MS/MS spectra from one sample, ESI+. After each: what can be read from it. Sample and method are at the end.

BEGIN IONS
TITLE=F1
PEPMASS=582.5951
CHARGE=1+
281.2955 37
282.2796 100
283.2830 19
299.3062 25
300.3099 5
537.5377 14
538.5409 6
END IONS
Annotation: Likely N-[2-(hexadecanoylamino)ethyl]octadecanamide, CCCCCCCCCCCCCCCCCC(=O)NCCNC(=O)CCCCCCCCCCCCCCC or a close isomer (C36H72N2O2, [M+NH4]+). Observed at 7.5 min.
Possible structures for C36H72N2O2 [M+NH4]+ (probability): 0.72 N-[2-(hexadecanoylamino)ethyl]octadecanamide, CCCCCCCCCCCCCCCCCC(=O)NCCNC(=O)CCCCCCCCCCCCCCC | 0.28 not listed
Peak assignments: 281.2955: C18H37N2+ | 282.2796: C18H36NO+ | 299.3062: C18H39N2O+ | 537.5377: C34H69N2O2+ (C2H7N lost)

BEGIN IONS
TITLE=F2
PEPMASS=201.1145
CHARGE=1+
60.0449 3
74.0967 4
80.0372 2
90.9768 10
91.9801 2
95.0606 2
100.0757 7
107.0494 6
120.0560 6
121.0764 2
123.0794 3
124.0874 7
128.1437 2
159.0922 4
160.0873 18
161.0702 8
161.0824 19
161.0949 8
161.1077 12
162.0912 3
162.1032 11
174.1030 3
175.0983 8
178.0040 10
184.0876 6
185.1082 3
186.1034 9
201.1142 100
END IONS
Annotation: Best ion formula, uncertain: C11H13N4+. A better scan would help confirm this. Observed at 7.6 min.
Peak assignments: 80.0372: C4H4N2+• | 95.0606: C5H7N2+ | 120.0560: C6H6N3+ (C5H7N lost) | 121.0764: C7H9N2+ (C4H4N2 lost) | 123.0794: C6H9N3+• | 124.0874: C6H10N3+ (C5H3N lost) | 159.0922: C10H11N2+ (CH2N2 lost) | 160.0873: C9H10N3+ (C2H3N lost) | 161.0824: C8H9N4+ (C3H4 lost) | 161.0949: C9H11N3+• | 161.1077: C10H13N2+ (CN2 lost) | 162.0912: C8H10N4+• | 162.1032: C9H12N3+ (C2HN lost) | 174.1030: C10H12N3+ (HCN lost) | 175.0983: C9H11N4+ (C2H2 lost) | 184.0876: C11H10N3+ (NH3 lost) | 201.1142: precursor

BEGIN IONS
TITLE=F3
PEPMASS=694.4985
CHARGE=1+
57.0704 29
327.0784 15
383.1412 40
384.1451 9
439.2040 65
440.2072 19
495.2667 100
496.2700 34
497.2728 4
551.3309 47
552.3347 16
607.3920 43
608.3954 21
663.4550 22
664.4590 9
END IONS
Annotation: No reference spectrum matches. No confident formula. Precursor loses CH5N to 663.4550. Small ions: 57.0704 C4H9+. Observed at 7.6 min.

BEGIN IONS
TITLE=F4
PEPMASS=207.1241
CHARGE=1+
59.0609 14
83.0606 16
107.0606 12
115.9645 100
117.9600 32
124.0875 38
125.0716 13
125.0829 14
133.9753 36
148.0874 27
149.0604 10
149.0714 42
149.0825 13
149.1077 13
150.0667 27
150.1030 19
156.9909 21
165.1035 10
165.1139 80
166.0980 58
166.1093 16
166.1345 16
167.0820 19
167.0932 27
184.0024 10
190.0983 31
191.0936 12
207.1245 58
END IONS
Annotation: Composition C10H15N4O+; not identified further. This ion alone may not settle the call. Observed at 7.6 min.
Peak assignments: 59.0609: C2H7N2+ | 83.0606: C4H7N2+ | 107.0606: C6H7N2+ | 124.0875: C6H10N3+ (C4H5NO lost) | 125.0716: C6H9N2O+ (C4H6N2 lost) | 125.0829: C5H9N4+ (C5H6O lost) | 148.0874: C8H10N3+ (C2H5NO lost) | 149.0714: C8H9N2O+ (C2H6N2 lost) | 149.0825: C7H9N4+ (C3H6O lost) | 149.1077: C9H13N2+ (CH2N2O lost) | 150.0667: C7H8N3O+ (C3H7N lost) | 150.1030: C8H12N3+ (C2H3NO lost) | 165.1035: C9H13N2O+ (CH2N2 lost) | 165.1139: C8H13N4+ (C2H2O lost) | 166.0980: C8H12N3O+ (C2H3N lost) | 167.0932: C7H11N4O+ (C3H4 lost) | 190.0983: C10H12N3O+ (NH3 lost) | 191.0936: C9H11N4O+ (CH4 lost) | 207.1245: precursor

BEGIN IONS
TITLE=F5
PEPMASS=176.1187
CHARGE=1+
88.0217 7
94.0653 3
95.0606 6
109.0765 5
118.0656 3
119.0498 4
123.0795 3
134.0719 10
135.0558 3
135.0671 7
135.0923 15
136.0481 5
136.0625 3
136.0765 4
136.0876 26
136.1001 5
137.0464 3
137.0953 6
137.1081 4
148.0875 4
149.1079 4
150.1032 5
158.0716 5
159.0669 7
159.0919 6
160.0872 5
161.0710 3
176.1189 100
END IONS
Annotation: Best ion formula, uncertain: C10H14N3+. Observed at 7.6 min.
Peak assignments: 94.0653: C6H8N+ (C4H6N2 lost) | 95.0606: C5H7N2+ (C5H7N lost) | 109.0765: C6H9N2+ (C4H5N lost) | 118.0656: C8H8N+ (C2H6N2 lost) | 123.0795: C6H9N3+• | 134.0719: C7H8N3+ (C3H6 lost) | 135.0923: C8H11N2+ (C2H3N lost) | 136.0876: C7H10N3+ (C3H4 lost) | 136.1001: C8H12N2+• | 137.0953: C7H11N3+• | 137.1081: C8H13N2+ (C2HN lost) | 148.0875: C8H10N3+ (C2H4 lost) | 149.1079: C9H13N2+ (HCN lost) | 150.1032: C8H12N3+ (C2H2 lost) | 159.0919: C10H11N2+ (NH3 lost) | 160.0872: C9H10N3+ (CH4 lost) | 176.1189: precursor

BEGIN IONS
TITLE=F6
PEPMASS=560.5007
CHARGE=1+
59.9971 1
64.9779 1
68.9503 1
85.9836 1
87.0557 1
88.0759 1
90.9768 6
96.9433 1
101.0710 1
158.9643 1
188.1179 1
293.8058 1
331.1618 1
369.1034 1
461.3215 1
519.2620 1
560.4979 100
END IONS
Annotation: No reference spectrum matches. No confident formula. Small ions: 101.0710 C4H9N2O+, 88.0759 C4H10NO+, 87.0557 C3H7N2O+. Observed at 7.6 min.

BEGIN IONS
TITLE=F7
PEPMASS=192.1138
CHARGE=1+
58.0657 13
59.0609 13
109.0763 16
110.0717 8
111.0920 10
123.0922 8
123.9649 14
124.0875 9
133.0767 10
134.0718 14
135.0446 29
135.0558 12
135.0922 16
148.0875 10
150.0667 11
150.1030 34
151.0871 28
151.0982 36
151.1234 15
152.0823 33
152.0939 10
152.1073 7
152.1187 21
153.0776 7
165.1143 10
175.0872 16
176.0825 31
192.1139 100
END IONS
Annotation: Best ion formula, uncertain: C10H14N3O+. A better scan would help confirm this. Observed at 7.7 min.
Peak assignments: 58.0657: C3H8N+ | 59.0609: C2H7N2+ | 109.0763: C6H9N2+ (C4H5NO lost) | 110.0717: C5H8N3+ (C5H6O lost) | 111.0920: C6H11N2+ (C4H3NO lost) | 123.0922: C7H11N2+ (C3H3NO lost) | 124.0875: C6H10N3+ (C4H4O lost) | 133.0767: C8H9N2+ (C2H5NO lost) | 134.0718: C7H8N3+ (C3H6O lost) | 135.0558: C7H7N2O+ (C3H7N lost) | 135.0922: C8H11N2+ (C2H3NO lost) | 148.0875: C8H10N3+ (C2H4O lost) | 150.0667: C7H8N3O+ (C3H6 lost) | 150.1030: C8H12N3+ (C2H2O lost) | 151.0871: C8H11N2O+ (C2H3N lost) | 152.0823: C7H10N3O+ (C3H4 lost) | 152.0939: C8H12N2O+• | 152.1073: C9H14NO+ (CN2 lost) | 175.0872: C10H11N2O+ (NH3 lost) | 176.0825: C9H10N3O+ (CH4 lost) | 192.1139: precursor

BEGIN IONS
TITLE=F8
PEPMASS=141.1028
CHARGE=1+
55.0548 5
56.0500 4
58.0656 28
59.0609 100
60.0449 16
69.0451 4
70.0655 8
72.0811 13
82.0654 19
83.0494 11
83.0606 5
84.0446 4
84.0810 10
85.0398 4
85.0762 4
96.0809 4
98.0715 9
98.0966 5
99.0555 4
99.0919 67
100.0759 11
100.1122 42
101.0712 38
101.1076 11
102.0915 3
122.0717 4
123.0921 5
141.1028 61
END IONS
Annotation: Ion C7H13N2O+, likely [M+H]+ of C7H12N2O; structure open. Observed at 7.7 min.
Peak assignments: 55.0548: C4H7+ (C3H6N2O lost) | 58.0656: C3H8N+ (C4H5NO lost) | 59.0609: C2H7N2+ (C5H6O lost) | 60.0449: C2H6NO+ (C5H7N lost) | 69.0451: C3H5N2+ (C4H8O lost) | 70.0655: C4H8N+ (C3H5NO lost) | 72.0811: C4H10N+ (C3H3NO lost) | 82.0654: C5H8N+ (C2H5NO lost) | 83.0494: C5H7O+ (C2H6N2 lost) | 83.0606: C4H7N2+ (C3H6O lost) | 84.0810: C5H10N+ (C2H3NO lost) | 85.0398: C3H5N2O+ (C4H8 lost) | 96.0809: C6H10N+ (CH3NO lost) | 98.0966: C6H12N+ (HNCO lost) | 99.0555: C4H7N2O+ (C3H6 lost) | 99.0919: C5H11N2+ (C2H2O lost) | 100.0759: C5H10NO+ (C2H3N lost) | 101.0712: C4H9N2O+ (C3H4 lost) | 123.0921: C7H11N2+ (H2O lost) | 141.1028: precursor

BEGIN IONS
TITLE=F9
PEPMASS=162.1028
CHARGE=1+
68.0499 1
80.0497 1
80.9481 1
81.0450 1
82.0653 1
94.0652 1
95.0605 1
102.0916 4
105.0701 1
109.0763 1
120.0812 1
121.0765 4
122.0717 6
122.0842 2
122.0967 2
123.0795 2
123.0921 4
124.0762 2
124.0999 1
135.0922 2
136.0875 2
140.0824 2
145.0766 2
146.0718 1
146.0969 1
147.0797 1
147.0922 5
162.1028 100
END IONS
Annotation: Composition C9H12N3+; not identified further. A better scan would help confirm this. Observed at 7.7 min.
Peak assignments: 68.0499: C4H6N+ (C5H6N2 lost) | 80.0497: C5H6N+ (C4H6N2 lost) | 81.0450: C4H5N2+ (C5H7N lost) | 82.0653: C5H8N+ (C4H4N2 lost) | 94.0652: C6H8N+ (C3H4N2 lost) | 95.0605: C5H7N2+ (C4H5N lost) | 105.0701: C8H9+ (CH3N3 lost) | 109.0763: C6H9N2+ (C3H3N lost) | 120.0812: C8H10N+ (CH2N2 lost) | 121.0765: C7H9N2+ (C2H3N lost) | 122.0717: C6H8N3+ (C3H4 lost) | 122.0842: C7H10N2+• | 122.0967: C8H12N+ (CN2 lost) | 123.0795: C6H9N3+• | 123.0921: C7H11N2+ (C2HN lost) | 135.0922: C8H11N2+ (HCN lost) | 136.0875: C7H10N3+ (C2H2 lost) | 145.0766: C9H9N2+ (NH3 lost) | 146.0718: C8H8N3+ (CH4 lost) | 147.0797: C8H9N3+• | 162.1028: precursor

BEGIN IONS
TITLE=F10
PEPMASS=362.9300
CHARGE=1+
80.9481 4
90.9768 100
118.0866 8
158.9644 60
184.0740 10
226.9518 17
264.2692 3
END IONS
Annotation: Reads as salt cluster ion (C2H9O10SNa6+). Observed at 7.7 min.

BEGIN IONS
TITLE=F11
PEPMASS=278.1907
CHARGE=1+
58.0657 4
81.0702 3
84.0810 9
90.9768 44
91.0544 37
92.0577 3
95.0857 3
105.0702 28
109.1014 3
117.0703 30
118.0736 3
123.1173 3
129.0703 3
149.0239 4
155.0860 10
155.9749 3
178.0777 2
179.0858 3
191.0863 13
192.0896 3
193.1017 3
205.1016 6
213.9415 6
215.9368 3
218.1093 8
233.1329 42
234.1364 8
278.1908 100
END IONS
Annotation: Composition C20H24N+; not identified further. Likely class: Dibenzocycloheptenes. Observed at 7.7 min.
Peak assignments: 58.0657: C3H8N+ | 81.0702: C6H9+ | 84.0810: C5H10N+ | 91.0544: C7H7+ | 95.0857: C7H11+ | 105.0702: C8H9+ | 109.1014: C8H13+ | 117.0703: C9H9+ | 123.1173: C9H15+ | 129.0703: C10H9+ | 155.0860: C12H11+ | 179.0858: C14H11+ (C6H13N lost) | 191.0863: C15H11+ (C5H13N lost) | 193.1017: C15H13+ (C5H11N lost) | 205.1016: C16H13+ (C4H11N lost) | 218.1093: C17H14+• | 233.1329: C18H17+ (C2H7N lost) | 278.1908: precursor

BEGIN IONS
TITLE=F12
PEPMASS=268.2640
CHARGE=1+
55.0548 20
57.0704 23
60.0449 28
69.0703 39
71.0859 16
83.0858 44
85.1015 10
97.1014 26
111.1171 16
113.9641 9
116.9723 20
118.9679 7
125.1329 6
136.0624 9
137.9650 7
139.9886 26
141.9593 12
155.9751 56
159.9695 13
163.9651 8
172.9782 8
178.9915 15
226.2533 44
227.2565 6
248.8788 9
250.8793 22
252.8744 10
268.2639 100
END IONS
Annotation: Best ion formula, uncertain: C17H34NO+. A better scan would help confirm this. Observed at 7.7 min.
Possible structures for C17H33NO [M+H]+ (probability): 0.27 N-[(E)-pentadec-2-enyl]acetamide, CCCCCCCCCCCCC=CCNC(C)=O | 0.73 not listed
Peak assignments: 55.0548: C4H7+ | 57.0704: C4H9+ | 60.0449: C2H6NO+ | 69.0703: C5H9+ | 71.0859: C5H11+ | 83.0858: C6H11+ | 85.1015: C6H13+ | 97.1014: C7H13+ | 111.1171: C8H15+ | 125.1329: C9H17+ | 226.2533: C15H32N+ (C2H2O lost) | 268.2639: precursor

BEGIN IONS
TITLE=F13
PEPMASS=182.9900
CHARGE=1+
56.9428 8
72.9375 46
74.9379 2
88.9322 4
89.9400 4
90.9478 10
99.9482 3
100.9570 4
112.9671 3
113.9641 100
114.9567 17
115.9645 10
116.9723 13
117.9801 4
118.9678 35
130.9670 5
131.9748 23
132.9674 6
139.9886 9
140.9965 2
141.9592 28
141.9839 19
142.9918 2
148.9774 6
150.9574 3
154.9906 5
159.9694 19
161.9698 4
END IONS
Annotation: Likely inorganic or metal-containing ion. Observed at 7.7 min.

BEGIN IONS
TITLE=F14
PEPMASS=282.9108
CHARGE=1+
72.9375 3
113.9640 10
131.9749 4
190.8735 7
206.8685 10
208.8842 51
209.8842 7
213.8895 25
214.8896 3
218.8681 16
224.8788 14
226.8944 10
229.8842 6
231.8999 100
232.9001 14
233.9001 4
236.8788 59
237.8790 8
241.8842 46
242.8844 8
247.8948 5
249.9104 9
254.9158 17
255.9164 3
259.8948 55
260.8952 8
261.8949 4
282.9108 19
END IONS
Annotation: Likely inorganic or metal-containing ion. Observed at 7.8 min.

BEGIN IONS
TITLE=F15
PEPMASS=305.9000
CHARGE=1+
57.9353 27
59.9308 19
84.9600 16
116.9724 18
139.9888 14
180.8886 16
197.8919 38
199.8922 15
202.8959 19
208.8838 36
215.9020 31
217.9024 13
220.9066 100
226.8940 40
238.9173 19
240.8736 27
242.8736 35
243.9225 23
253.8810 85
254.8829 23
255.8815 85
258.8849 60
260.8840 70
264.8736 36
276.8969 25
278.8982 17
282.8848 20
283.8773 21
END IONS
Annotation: Likely inorganic or metal-containing ion. Observed at 7.8 min.

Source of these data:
Species: Mus musculus
Acquired on: Q Exactive
Study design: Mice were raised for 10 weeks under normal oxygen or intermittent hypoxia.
Material: pulmonary artery
Data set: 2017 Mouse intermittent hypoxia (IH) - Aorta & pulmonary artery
